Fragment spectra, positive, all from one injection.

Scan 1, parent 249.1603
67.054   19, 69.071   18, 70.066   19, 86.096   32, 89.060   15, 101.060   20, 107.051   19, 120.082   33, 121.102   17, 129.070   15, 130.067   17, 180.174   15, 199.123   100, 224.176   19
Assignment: Ion formula C12H22N2NaO2+; adduct and structure open. This ion alone may not settle the call. Elutes at 1241 s.

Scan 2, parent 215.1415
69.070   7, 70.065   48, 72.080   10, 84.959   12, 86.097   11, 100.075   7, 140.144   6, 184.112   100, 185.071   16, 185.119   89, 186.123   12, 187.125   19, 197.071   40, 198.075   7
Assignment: Precursor loses C5H7NO3 to 86.097. Fragments with one fitting formula: 69.070 C5H9+. Elutes at 1245 s.

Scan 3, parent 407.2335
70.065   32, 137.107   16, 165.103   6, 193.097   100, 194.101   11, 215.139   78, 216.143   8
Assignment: C20H31N4O5+; most likely C20H30N4O5 as [M+H]+. No structure assigned. Elutes at 1246 s.

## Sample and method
Instrument: maXis
Preparation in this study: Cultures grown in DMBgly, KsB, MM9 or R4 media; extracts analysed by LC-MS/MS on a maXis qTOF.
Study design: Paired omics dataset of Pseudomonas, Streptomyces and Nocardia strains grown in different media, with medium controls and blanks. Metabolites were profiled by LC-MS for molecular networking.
Medium: MM9
Run type: medium control
Project: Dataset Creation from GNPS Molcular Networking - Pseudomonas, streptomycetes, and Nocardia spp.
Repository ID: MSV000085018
